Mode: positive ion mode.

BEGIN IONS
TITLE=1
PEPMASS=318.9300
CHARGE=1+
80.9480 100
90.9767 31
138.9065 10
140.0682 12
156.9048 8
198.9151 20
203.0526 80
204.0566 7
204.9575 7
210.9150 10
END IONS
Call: Likely inorganic or metal-containing ion. (p = 0.80). RT 0.3 min.

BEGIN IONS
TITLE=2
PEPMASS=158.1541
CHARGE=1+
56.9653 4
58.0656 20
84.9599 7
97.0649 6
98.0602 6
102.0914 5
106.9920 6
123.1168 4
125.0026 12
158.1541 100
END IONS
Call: Ion C9H20NO+, likely [M+H]+ of C9H19NO; structure open. RT 0.4 min.

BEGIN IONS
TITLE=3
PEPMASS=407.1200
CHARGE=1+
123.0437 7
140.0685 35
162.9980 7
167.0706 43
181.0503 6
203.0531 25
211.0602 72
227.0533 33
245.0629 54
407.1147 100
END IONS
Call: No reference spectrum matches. Ranked ion formulas (unconfirmed): C17H19N4O8+, score 0.27. RT 0.4 min.

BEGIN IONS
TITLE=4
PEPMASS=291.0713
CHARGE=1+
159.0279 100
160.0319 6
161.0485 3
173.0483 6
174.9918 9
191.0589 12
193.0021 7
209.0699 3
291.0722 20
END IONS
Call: Likely Inosine, O=c1nc[nH]c2c1ncn2C1OC(CO)C(O)C1O (C10H12N4O5, [M+Na]+). Class: Purine nucleosides. (p = 0.87). RT 0.4 min.
Annotated peaks: 159.0279 C5H4N4NaO+; 291.0722 C10H12N4NaO5+ precursor
Chance of each structure for C10H12N4O5 [M+Na]+: 0.87 Inosine, O=c1nc[nH]c2c1ncn2C1OC(CO)C(O)C1O; 0.13 something else

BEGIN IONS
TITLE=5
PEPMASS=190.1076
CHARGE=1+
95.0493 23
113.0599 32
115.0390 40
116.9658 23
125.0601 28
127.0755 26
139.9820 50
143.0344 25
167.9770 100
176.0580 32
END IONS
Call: Ion C8H16NO4+, likely [M+NH4]+ of C8H12O4; structure open. Much of the strong signal is not assigned to this ion. RT 0.9 min.

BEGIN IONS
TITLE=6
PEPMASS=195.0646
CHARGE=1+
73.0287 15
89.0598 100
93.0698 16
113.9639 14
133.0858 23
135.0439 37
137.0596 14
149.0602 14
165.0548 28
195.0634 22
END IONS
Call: Composition C10H11O4+; not identified further. (p = 0.98). RT 1.0 min.
Annotated peaks: 73.0287 C3H5O2+; 93.0698 C7H9+; 135.0439 C8H7O2+ (loss of C2H4O2); 137.0596 C8H9O2+ (loss of C2H2O2); 149.0602 C9H9O2+ (loss of CH2O2); 165.0548 C9H9O3+ (loss of CH2O); 195.0634 C10H11O4+ precursor

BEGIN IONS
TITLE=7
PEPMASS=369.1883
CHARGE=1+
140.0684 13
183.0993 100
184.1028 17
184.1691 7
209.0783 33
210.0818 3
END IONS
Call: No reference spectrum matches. No confident formula. RT 1.0 min.

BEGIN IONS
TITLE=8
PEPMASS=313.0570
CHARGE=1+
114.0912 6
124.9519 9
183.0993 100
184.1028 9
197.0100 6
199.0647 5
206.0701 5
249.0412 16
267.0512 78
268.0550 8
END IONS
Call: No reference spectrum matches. No confident formula. Precursor loses CH2O2 to 267.0512, CH2O2 + H2O to 249.0412. RT 1.1 min.

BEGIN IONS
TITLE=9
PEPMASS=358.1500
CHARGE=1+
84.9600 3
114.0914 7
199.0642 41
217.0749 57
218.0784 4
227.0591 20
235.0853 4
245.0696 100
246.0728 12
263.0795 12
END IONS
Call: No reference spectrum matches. No confident formula. RT 1.1 min.

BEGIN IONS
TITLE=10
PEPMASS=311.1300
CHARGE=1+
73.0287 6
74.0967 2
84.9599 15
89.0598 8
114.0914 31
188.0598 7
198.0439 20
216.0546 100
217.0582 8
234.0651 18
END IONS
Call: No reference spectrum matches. No confident formula. By mass alone: 89.0598 C4H9O2+, 73.0287 C3H5O2+. RT 1.2 min.

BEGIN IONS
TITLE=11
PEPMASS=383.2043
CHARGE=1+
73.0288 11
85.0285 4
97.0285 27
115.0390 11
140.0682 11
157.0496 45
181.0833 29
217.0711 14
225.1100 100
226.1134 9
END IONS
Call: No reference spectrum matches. No confident formula. By mass alone: 115.0390 C5H7O3+, 73.0288 C3H5O2+. RT 1.3 min.

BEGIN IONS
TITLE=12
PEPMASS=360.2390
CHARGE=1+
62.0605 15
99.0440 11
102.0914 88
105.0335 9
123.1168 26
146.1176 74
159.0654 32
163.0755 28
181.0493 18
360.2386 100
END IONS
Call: Ion C18H34NO6+, likely [M+H]+ of C18H33NO6; structure open. This scan alone may not settle the call. (p = 0.86). RT 1.9 min.
Annotated peaks: 62.0605 C2H8NO+; 99.0440 C5H7O2+; 102.0914 C5H12NO+; 105.0335 C7H5O+; 123.1168 C9H15+; 146.1176 C7H16NO2+; 159.0654 C7H11O4+; 163.0755 C10H11O2+; 181.0493 C9H9O4+; 360.2386 C18H34NO6+ precursor

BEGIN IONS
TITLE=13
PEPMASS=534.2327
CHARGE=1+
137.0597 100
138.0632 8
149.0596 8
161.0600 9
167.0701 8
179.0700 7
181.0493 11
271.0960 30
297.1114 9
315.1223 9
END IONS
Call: Ion C27H36NO10+, likely [M+NH4]+ of C27H32O10; structure open. (p = 0.85). RT 2.0 min.
Annotated peaks: 137.0597 C8H9O2+; 149.0596 C9H9O2+; 161.0600 C10H9O2+; 167.0701 C9H11O3+; 179.0700 C10H11O3+; 181.0493 C9H9O4+; 271.0960 C16H15O4+; 297.1114 C18H17O4+; 315.1223 C18H19O5+
Chance of each structure for C27H32O10 [M+NH4]+: 0.32 COc1cc(C(O)C(CO)Oc2ccc(C(O)C(CO)c3ccc(O)c(OC)c3)cc2OC)ccc1O; 0.06 COc1cc(C(O)C(CO)Oc2ccc(C(O)C(CO)Oc3ccccc3OC)cc2OC)ccc1O; 0.62 something else

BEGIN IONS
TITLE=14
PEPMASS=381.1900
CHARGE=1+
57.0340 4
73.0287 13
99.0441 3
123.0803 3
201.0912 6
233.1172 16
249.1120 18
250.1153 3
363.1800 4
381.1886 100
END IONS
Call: Ion C18H30NaO7+, likely [M+Na]+ of C18H30O7; structure open. (p = 0.79). RT 2.1 min.
Annotated peaks: 57.0340 C3H5O+; 73.0287 C3H5O2+; 99.0441 C5H7O2+; 123.0803 C8H11O+; 201.0912 C13H13O2+; 363.1800 C18H28NaO6+ (loss of H2O); 381.1886 C18H30NaO7+ precursor

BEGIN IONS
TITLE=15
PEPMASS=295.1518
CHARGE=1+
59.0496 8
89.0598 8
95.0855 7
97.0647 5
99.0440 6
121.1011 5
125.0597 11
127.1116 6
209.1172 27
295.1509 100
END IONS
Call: Ion formula probably C14H24NaO5+. This ion alone may not settle the call. (p = 0.87). RT 2.1 min.
Annotated peaks: 59.0496 C3H7O+; 89.0598 C4H9O2+; 95.0855 C7H11+; 97.0647 C6H9O+; 99.0440 C5H7O2+; 121.1011 C9H13+; 125.0597 C7H9O2+; 127.1116 C8H15O+; 209.1172 C12H17O3+ (loss of C2H7NaO2); 295.1509 C14H24NaO5+ precursor

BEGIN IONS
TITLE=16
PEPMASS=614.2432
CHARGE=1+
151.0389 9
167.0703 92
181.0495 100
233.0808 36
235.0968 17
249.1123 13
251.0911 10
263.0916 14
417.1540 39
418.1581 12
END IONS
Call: [M+NH4]+ of C28H36O14; a weak lead is COc1cc(C(=O)C2COC(c3cc(OC)c(OC4OC(CO)C(O)C(O)C4O)c(OC)c3)C2CO)cc(OC)c1O or something close to it. Class: Lignan glycosides. (p = 0.51). RT 2.1 min.
Annotated peaks: 151.0389 C8H7O3+; 167.0703 C9H11O3+; 181.0495 C9H9O4+; 233.0808 C13H13O4+; 235.0968 C13H15O4+; 249.1123 C14H17O4+; 251.0911 C13H15O5+; 263.0916 C14H15O5+; 417.1540 C22H25O8+

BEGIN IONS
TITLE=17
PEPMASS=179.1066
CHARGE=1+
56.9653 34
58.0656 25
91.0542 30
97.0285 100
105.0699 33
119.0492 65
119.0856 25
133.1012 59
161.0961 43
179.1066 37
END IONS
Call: Ion C11H15O2+, likely [M+H]+ of C11H14O2; structure open. (p = 0.81). RT 2.2 min.
Annotated peaks: 91.0542 C7H7+ (loss of C4H8O2); 97.0285 C5H5O2+ (loss of C6H10); 105.0699 C8H9+ (loss of C3H6O2); 119.0492 C8H7O+ (loss of C3H8O); 119.0856 C9H11+ (loss of C2H4O2); 133.1012 C10H13+ (loss of CH2O2); 161.0961 C11H13O+ (loss of H2O); 179.1066 C11H15O2+ precursor

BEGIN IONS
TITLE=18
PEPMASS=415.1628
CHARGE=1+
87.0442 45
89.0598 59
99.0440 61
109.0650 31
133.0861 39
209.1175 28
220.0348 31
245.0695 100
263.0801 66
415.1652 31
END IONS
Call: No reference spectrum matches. No confident formula. By mass alone: 89.0598 C4H9O2+, 87.0442 C4H7O2+. Commonly read as 89.0598 (polyethylene glycol unit), though other structures fit. RT 2.4 min.

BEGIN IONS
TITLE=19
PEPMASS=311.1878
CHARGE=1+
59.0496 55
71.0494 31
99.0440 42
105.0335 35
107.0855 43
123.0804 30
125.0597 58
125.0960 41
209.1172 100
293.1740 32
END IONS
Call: Ion formula probably C17H27O5+. This ion alone may not settle the call. (p = 0.90). RT 2.4 min.
Annotated peaks: 59.0496 C3H7O+; 71.0494 C4H7O+; 99.0440 C5H7O2+; 105.0335 C7H5O+; 107.0855 C8H11+; 123.0804 C8H11O+; 125.0597 C7H9O2+; 125.0960 C8H13O+; 209.1172 C12H17O3+; 293.1740 C17H25O4+ (loss of H2O)

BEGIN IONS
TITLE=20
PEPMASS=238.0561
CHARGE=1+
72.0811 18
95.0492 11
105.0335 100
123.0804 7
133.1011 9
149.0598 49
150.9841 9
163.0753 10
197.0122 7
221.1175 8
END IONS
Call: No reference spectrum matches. No confident formula. RT 2.5 min.

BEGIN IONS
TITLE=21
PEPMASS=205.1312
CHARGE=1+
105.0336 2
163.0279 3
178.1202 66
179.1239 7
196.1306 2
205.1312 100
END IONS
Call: Ion formula probably C10H18N2NaO+. (p = 0.84). RT 2.5 min.
Annotated peaks: 178.1202 C9H17NNaO+ (loss of HCN); 205.1312 C10H18N2NaO+ precursor

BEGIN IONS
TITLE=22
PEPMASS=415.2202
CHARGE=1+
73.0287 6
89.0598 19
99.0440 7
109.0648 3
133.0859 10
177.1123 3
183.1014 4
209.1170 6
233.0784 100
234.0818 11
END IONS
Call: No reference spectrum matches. No confident formula. By mass alone: 89.0598 C4H9O2+, 73.0287 C3H5O2+. Commonly read as 89.0598 (polyethylene glycol unit), though other structures fit. RT 2.5 min.

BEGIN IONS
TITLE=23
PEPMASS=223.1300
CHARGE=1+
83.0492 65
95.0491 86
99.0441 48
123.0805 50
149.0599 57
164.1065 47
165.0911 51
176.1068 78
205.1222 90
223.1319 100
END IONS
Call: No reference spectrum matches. No confident formula. RT 2.5 min.

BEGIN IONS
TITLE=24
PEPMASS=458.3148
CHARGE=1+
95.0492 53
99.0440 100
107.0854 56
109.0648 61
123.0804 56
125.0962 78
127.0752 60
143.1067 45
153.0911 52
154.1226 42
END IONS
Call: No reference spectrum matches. No confident formula. By mass alone: 107.0854 C8H11+. RT 2.7 min.

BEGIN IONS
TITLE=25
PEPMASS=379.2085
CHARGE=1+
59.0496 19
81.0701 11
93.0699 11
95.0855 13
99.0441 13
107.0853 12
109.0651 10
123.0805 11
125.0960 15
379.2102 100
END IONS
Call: Ion formula probably C19H32NaO6+. This ion alone may not settle the call. (p = 0.89). RT 2.7 min.
Annotated peaks: 59.0496 C3H7O+; 81.0701 C6H9+; 93.0699 C7H9+; 95.0855 C7H11+; 99.0441 C5H7O2+; 107.0853 C8H11+; 109.0651 C7H9O+; 123.0805 C8H11O+; 125.0960 C8H13O+; 379.2102 C19H32NaO6+ precursor

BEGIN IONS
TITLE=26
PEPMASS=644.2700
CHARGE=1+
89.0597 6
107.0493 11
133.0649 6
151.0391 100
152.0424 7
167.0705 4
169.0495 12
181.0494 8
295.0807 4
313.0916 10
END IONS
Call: Ion C33H42NO12+, likely [M+NH4]+ of C33H38O12; structure open. This scan alone may not settle the call. (p = 0.91). RT 2.7 min.
Annotated peaks: 89.0597 C4H9O2+; 107.0493 C7H7O+; 133.0649 C9H9O+; 151.0391 C8H7O3+; 167.0705 C9H11O3+; 169.0495 C8H9O4+; 181.0494 C9H9O4+; 313.0916 C14H17O8+

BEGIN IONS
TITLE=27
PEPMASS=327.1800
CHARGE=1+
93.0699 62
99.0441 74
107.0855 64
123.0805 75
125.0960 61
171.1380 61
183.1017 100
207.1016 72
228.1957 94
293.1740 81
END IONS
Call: Ion C17H27O6+, likely [M+H]+ of C17H26O6; structure open. (p = 0.72). RT 2.8 min.
Annotated peaks: 93.0699 C7H9+; 99.0441 C5H7O2+; 107.0855 C8H11+; 123.0805 C8H11O+; 125.0960 C8H13O+; 171.1380 C10H19O2+; 183.1017 C10H15O3+; 207.1016 C12H15O3+

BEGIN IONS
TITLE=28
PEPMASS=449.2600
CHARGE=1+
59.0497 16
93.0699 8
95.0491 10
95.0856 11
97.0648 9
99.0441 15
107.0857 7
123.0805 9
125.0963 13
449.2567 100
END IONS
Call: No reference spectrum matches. Ranked ion formulas (unconfirmed): C19H37N4O8+, score 0.09. By mass alone: 107.0857 C8H11+, 95.0856 C7H11+, 93.0699 C7H9+, 59.0497 C3H7O+. RT 2.8 min.

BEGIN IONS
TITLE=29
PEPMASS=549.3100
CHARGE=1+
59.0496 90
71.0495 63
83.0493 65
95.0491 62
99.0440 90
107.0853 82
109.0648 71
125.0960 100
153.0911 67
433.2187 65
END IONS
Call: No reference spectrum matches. No confident formula. By mass alone: 107.0853 C8H11+, 59.0496 C3H7O+. RT 2.9 min.

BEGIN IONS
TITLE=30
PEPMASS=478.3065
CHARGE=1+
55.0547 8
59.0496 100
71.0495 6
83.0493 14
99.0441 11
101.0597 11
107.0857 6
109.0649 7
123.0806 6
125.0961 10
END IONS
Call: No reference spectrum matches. Ranked ion formulas (unconfirmed): C27H45NO4P+, score 0.11. By mass alone: 107.0857 C8H11+, 59.0496 C3H7O+, 55.0547 C4H7+. RT 3.1 min.

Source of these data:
Species: Homo sapiens
Mass spectrometer: Q Exactive
Extract: ethanol-water (9:1)
Time: day 6
Method: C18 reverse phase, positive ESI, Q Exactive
Material: oral cavity swab
Tags: SEED, untargeted metabolomics, fecal
Accession: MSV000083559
